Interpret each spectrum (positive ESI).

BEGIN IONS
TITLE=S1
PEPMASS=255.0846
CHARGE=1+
255.0836 100 C10H16NaO6+ (precursor)
238.1067 4
237.1112 5
237.0742 8 C10H14NaO5+ loss of H2O
233.0692 11
233.0324 5
215.0586 20
215.0226 8
196.0598 4
195.1004 4
195.0636 4 C8H12NaO4+ loss of C2H4O2
187.0276 4
185.0484 4
177.0543 4 C10H9O3+ loss of H7NaO3
151.0750 3 C9H11O2+
149.0600 5 C9H9O2+
137.0599 5 C8H9O2+
131.0338 3 C5H7O4+
123.0798 4
121.0645 4 C8H9O+
109.0646 4 C7H9O+
99.0439 5 C5H7O2+
95.0849 5 C7H11+
95.0490 3 C6H7O+
93.0697 8 C7H9+
87.0440 13 C4H7O2+
84.9597 14
81.0699 4 C6H9+
END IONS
C10H16NaO6+; most likely C10H16O6 as [M+Na]+. No structure assigned. This scan alone may not settle the call. Elutes at 38 s.

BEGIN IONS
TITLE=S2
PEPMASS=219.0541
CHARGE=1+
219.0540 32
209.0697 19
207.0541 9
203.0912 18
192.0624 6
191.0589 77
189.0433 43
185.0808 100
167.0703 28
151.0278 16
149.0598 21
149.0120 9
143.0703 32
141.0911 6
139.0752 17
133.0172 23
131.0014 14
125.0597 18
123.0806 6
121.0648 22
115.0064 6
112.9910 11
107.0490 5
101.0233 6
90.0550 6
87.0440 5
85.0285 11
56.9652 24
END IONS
Likely calcium adduct ion: CaC7H15O5+. This scan alone may not settle the call. Elutes at 38 s.

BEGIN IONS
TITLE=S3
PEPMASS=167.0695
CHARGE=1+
167.0700 100 C9H11O3+ (precursor)
149.0961 6
149.0598 27 C9H9O2+ loss of H2O
142.9668 8
139.0752 14 C8H11O2+ loss of CO
126.0550 9
125.0597 21 C7H9O2+ loss of C2H2O
123.0441 9 C7H7O2+ loss of C2H4O
121.1011 6
121.0647 40 C8H9O+ loss of CH2O2
114.0438 5
111.0803 7 C7H11O+ loss of C2O2
109.0647 7 C7H9O+ loss of C2H2O2
108.0442 5
107.0854 9
107.0491 16 C7H7O+ loss of C2H4O2
105.0387 20
102.9702 10
97.0646 7 C6H9O+ loss of C3H2O2
95.0490 10 C6H7O+ loss of C3H4O2
93.0698 25 C7H9+ loss of C2H2O3
91.0541 8 C7H7+ loss of C2H4O3
85.0285 12 C4H5O2+ loss of C5H6O
84.9598 45
81.0699 6 C6H9+ loss of C3H2O3
79.0544 17 C6H7+ loss of C3H4O3
56.9652 10
55.0183 11 C3H3O+
END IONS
C9H11O3+; most likely C9H10O3 as [M+H]+. No structure assigned. Elutes at 39 s.
Structure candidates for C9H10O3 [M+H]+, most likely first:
3-(4-hydroxyphenyl)propionic acid, O=C(O)CCc1ccc(O)cc1 (0.14)
other (0.86)

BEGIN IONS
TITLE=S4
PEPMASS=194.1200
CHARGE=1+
194.1174 100 C11H16NO2+ (precursor)
177.0901 4 C11H13O2+ loss of NH3
176.1070 3 C11H14NO+ loss of H2O
153.0547 5
149.0962 6 C10H13O+ loss of CH3NO
149.0593 5 C9H9O2+ loss of C2H7N
138.0661 4
135.0802 9 C9H11O+ loss of C2H5NO
135.0439 44 C8H7O2+ loss of C3H9N
133.0858 4
131.0854 3 C10H11+ loss of CH5NO2
125.0595 3 C7H9O2+ loss of C4H7N
121.0649 4 C8H9O+ loss of C3H7NO
119.0854 3 C9H11+ loss of C2H5NO2
111.0441 5 C6H7O2+ loss of C5H9N
107.0856 5 C8H11+ loss of C3H5NO2
107.0490 5 C7H7O+ loss of C4H9NO
105.0698 3 C8H9+ loss of C3H7NO2
95.0491 5 C6H7O+ loss of C5H9NO
93.0697 3 C7H9+
89.0597 19
87.0439 6 C4H7O2+
83.0493 4 C5H7O+
81.0699 3 C6H9+
79.0543 3 C6H7+
69.0338 3 C4H5O+
59.0496 6 C3H7O+
58.0655 16 C3H8N+
END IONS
C11H16NO2+; most likely C11H15NO2 as [M+H]+. No structure assigned. Elutes at 39 s.

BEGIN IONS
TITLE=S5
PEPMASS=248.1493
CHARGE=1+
219.0544 23
215.0889 100
213.0754 25
201.0428 31
195.1012 14 C11H15O3+ loss of 2 H2O + NH3
185.1174 51 C10H17O3+ loss of CH5NO2
179.0466 26
170.0415 25
167.1064 35 C10H15O2+ loss of CH7NO3
167.0704 15 C9H11O3+ loss of C2H11NO2
165.0911 26 C10H13O2+ loss of CH9NO3
155.1068 48 C9H15O2+ loss of C2H7NO3
153.0907 14 C9H13O2+ loss of C2H9NO3
151.0754 15 C9H11O2+ loss of C2H11NO3
149.0961 30 C10H13O+ loss of CH9NO4
135.0803 13 C9H11O+
127.0752 41 C7H11O2+
115.0752 12 C6H11O2+
111.0801 14 C7H11O+
109.0649 35 C7H9O+
102.0551 14
99.0439 27 C5H7O2+
97.0649 25 C6H9O+
95.0855 27 C7H11+
95.0490 14 C6H7O+
84.9598 15
81.0700 30 C6H9+
59.0497 25 C3H7O+
END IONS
C11H22NO5+; most likely C11H18O5 as [M+NH4]+. No structure assigned. Elutes at 39 s.

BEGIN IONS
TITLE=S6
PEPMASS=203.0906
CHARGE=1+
185.0809 70 C9H13O4+ loss of H2O
184.0965 38
169.0865 24
167.0702 65 C9H11O3+ loss of 2 H2O
155.1069 22
149.0598 48 C9H9O2+ loss of 3 H2O
143.0704 47 C7H11O3+ loss of C2H4O2
141.0910 30 C8H13O2+ loss of CH2O3
139.0753 79 C8H11O2+ loss of CH2O2 + H2O
127.0753 32 C7H11O2+ loss of C2H4O3
125.0597 60 C7H9O2+ loss of C2H6O3
123.0806 25
121.0648 71 C8H9O+ loss of CH6O4
111.0440 32 C6H7O2+ loss of C3H8O3
109.0648 64 C7H9O+ loss of C2H6O4
107.0492 25 C7H7O+ loss of C2H8O4
104.0704 20
101.0597 29 C5H9O2+
101.0234 24 C4H5O3+
99.0440 100 C5H7O2+
98.0600 21
97.0647 29 C6H9O+
93.0698 24 C7H9+
86.0601 86
85.0285 35 C4H5O2+
81.0699 22 C6H9+
79.0544 24 C6H7+
55.0183 22 C3H3O+
END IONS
Ion formula C9H15O5+; adduct and structure open. This scan alone may not settle the call. Elutes at 40 s.

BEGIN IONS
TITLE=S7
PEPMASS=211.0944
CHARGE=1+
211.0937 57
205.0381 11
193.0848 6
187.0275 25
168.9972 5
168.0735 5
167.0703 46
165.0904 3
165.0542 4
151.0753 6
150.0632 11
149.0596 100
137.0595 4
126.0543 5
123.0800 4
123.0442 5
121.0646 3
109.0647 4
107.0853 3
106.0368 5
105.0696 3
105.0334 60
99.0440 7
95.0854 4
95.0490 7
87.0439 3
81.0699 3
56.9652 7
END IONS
Ion formula C9H16NaO4+; adduct and structure open. Another ion of the same compound would help confirm this. Elutes at 40 s.

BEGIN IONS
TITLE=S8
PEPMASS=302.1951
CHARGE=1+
302.1953 52 C15H28NO5+ (precursor)
283.1515 2
205.0378 7
191.0584 3
187.0275 14
169.0171 1
151.0391 12 C8H7O3+
147.0438 2
139.0392 4
137.0594 5 C8H9O2+
128.1069 3
124.1202 3
123.1167 26 C9H15+
123.0439 4 C7H7O2+
103.0946 5
102.0913 100 C5H12NO+
95.0855 2
95.0492 2
85.0646 1
84.0808 2
81.0701 5 C6H9+
62.0604 7 C2H8NO+
END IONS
Tentatively CC1(C)CC(OC(=O)CCC(=O)O)CC(C)(C)N1CCO (C15H27NO5, [M+H]+). Elutes at 40 s.
Structure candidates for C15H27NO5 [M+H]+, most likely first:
CC1(C)CC(OC(=O)CCC(=O)O)CC(C)(C)N1CCO (0.70)
other (0.30)

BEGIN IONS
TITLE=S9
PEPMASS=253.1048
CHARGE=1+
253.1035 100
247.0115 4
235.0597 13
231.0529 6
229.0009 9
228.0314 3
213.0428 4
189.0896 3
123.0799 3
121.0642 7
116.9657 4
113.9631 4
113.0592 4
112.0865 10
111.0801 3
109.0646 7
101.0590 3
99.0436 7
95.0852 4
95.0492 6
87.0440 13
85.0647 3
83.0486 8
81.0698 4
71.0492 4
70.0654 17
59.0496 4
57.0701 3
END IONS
Mass differences fit CH2O2 + H2O to 189.0896, C2H8NO4P to 112.0865. Small ions: 112.0865 C5H10N3+, 95.0852 C7H11+, 87.0440 C4H7O2+, 81.0698 C6H9+, 70.0654 C4H8N+, 59.0496 C3H7O+, 57.0701 C4H9+. Elutes at 41 s.

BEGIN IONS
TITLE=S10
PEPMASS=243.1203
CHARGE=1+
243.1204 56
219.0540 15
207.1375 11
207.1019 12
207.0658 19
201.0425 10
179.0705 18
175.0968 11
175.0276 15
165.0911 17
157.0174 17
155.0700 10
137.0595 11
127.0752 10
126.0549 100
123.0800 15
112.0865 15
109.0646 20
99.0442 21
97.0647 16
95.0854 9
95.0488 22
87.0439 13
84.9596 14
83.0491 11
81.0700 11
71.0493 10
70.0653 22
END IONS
Small ions: 112.0865 C5H10N3+, 87.0439 C4H7O2+, 81.0700 C6H9+, 71.0493 C4H7O+, 70.0653 C4H8N+. Elutes at 41 s.

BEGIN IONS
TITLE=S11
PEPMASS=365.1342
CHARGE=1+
365.1366 27 C20H22NaO5+ (precursor)
310.6887 2
306.7939 2
304.0894 3
303.0856 29
288.9962 2
234.1347 20
181.0497 2
169.0745 2
168.0736 15
167.0703 100 C9H11O3+
152.0425 2
151.0390 20 C8H7O3+
147.0442 2
139.0391 2
136.0626 2
123.0440 7 C7H7O2+
99.0804 11 C6H11O+
97.0645 2
87.0443 2
85.0286 3
71.0493 2
63.9209 2
59.0495 2
END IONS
Best ion formula, uncertain: C20H22NaO5+. This scan alone may not settle the call. Elutes at 42 s.

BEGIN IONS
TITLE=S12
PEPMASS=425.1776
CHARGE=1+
425.1791 100 C19H30NaO9+ (precursor)
239.0891 21 C10H16NaO5+
225.1099 4 C10H18NaO4+
222.8268 4
209.0784 15 C9H14NaO4+
206.0779 5
203.0526 4 C6H12NaO6+
140.0678 23
60.0694 3
END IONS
C19H30NaO9+; most likely C19H30O9 as [M+Na]+. No structure assigned. Another ion of the same compound would help confirm this. Elutes at 42 s.

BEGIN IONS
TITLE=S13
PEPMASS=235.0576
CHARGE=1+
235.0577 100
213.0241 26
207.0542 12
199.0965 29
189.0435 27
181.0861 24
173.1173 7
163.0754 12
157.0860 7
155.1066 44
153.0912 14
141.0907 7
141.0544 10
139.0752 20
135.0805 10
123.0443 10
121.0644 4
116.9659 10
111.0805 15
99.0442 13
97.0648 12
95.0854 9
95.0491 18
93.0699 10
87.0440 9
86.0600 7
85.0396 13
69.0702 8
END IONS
Best ion formula, uncertain: C10H12NaO5+. Another ion of the same compound would help confirm this. Elutes at 46 s.

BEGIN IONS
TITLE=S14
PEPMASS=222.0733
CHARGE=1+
222.0744 57 C9H13NNaO4+ (precursor)
205.1223 11
205.0857 11
204.0632 100 C9H11NNaO3+ loss of H2O
177.0908 24
177.0660 34
167.0704 18 C9H11O3+ loss of H2NNaO
163.1119 23
163.0753 39
149.0961 19
147.0799 21
141.0910 21 C8H13O2+ loss of CNNaO2
137.0597 20 C8H9O2+ loss of CH4NNaO2
135.0806 12 C9H11O+ loss of H2NNaO3
123.0804 39
121.1010 11
121.0650 18 C8H9O+
119.0857 12 C9H11+
111.0437 13 C6H7O2+
109.0648 32 C7H9O+
105.0704 16 C8H9+
99.0441 43 C5H7O2+
97.0648 12 C6H9O+
95.0492 28 C6H7O+
93.0700 13 C7H9+
84.9597 12
81.0700 23 C6H9+
69.0702 18 C5H9+
END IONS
C9H13NNaO4+; most likely C9H13NO4 as [M+Na]+. No structure assigned. This scan alone may not settle the call. Elutes at 48 s.

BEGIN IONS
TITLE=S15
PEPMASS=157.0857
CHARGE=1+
157.0857 14 C8H13O3+ (precursor)
140.0791 3
139.0754 33 C8H11O2+ loss of H2O
125.0230 5
125.0025 21
112.0839 3
112.0757 2
111.0804 28 C7H11O+ loss of CH2O2
111.0442 6 C6H7O2+ loss of C2H6O
106.9919 8
99.0440 3
98.0681 7
98.0601 14
97.0648 100 C6H9O+ loss of C2H4O2
97.0285 5 C5H5O2+ loss of C3H8O
97.0076 8
95.0492 2
93.0699 6 C7H9+ loss of CH2O2 + H2O
87.0441 6 C4H7O2+ loss of C4H6O
86.0601 6
84.0444 2
83.0857 2
73.0286 2
71.0494 3
69.0702 3
69.0338 2
56.9652 4
55.0183 7 C3H3O+
END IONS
C8H13O3+; most likely C8H12O3 as [M+H]+. No structure assigned. Elutes at 48 s.
Structure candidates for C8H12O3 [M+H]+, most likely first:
6-(2-oxopropyl)oxan-2-one, CC(=O)CC1CCCC(=O)O1 (0.14)
5-butanoyloxolan-2-one, CCCC(=O)C1CCC(=O)O1 (0.08)
3-(3-oxobutyl)oxolan-2-one, CC(=O)CCC1CCOC1=O (0.04)
other (0.74)

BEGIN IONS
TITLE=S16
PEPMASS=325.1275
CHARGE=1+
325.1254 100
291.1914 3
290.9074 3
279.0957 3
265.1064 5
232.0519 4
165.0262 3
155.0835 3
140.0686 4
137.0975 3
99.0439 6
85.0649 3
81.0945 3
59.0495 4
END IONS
Best ion formula, uncertain: C14H22NaO7+. This scan alone may not settle the call. Elutes at 49 s.

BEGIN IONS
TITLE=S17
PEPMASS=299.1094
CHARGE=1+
299.1093 100 C12H20NaO7+ (precursor)
281.1355 4
281.0994 1 C12H18NaO6+ loss of H2O
258.0374 1
241.1049 1 C10H18NaO5+ loss of C2H2O2
239.0909 1
229.1249 1
225.0749 1 C11H13O5+ loss of CH7NaO2
225.0034 1
171.0605 6
170.1334 1
170.0575 28 C8H10O4+•
167.0710 1
139.0756 1
137.0601 1
127.0752 1
109.1004 1
109.0648 1
99.0442 1 C5H7O2+
93.0698 1
89.0595 2 C4H9O2+
87.0440 5 C4H7O2+
81.0701 1 C6H9+
80.0715 1
74.9684 1
71.0498 1
69.0336 1
60.9231 1
END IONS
Best ion formula, uncertain: C12H20NaO7+. This scan alone may not settle the call. Elutes at 50 s.
Structure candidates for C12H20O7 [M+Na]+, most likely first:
Triethyl citrate, CCOC(=O)CC(O)(CC(=O)OCC)C(=O)OCC (0.18)
other (0.82)

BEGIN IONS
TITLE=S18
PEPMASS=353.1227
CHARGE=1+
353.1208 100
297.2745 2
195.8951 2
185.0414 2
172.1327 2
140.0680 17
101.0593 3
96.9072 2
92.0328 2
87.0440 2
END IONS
Best ion formula, uncertain: C15H22NaO8+. This scan alone may not settle the call. Elutes at 50 s.

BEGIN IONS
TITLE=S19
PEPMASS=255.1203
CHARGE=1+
255.1200 93 C11H20NaO5+ (precursor)
239.1488 58
237.1100 2
237.0744 2
195.1223 4 C8H19O5+ loss of C3HNa
195.0641 1
184.0972 1
181.0849 1
177.1125 8 C8H17O4+ loss of C3H3NaO
171.0612 1
163.0748 1
151.0967 4 C6H15O4+
149.0598 3
133.0859 58 C6H13O3+
123.0804 2
121.0648 3
111.0804 1
109.0648 2
95.0488 1
93.0699 2
89.0597 100 C4H9O2+
87.0439 3
83.0493 1
81.0699 4
71.0494 1
70.0655 1
69.0704 1
67.0547 1
END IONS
C11H20NaO5+; most likely C11H20O5 as [M+Na]+. No structure assigned. This scan alone may not settle the call. Elutes at 52 s.

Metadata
Organism or sample type: Homo sapiens
MS platform: Q Exactive
Study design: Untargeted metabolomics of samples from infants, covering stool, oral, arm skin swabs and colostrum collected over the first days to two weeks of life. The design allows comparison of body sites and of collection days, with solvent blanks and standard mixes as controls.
Material: oral cavity swab
Method: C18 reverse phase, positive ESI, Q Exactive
Time: day 7
Extract: ethanol-water (9:1)
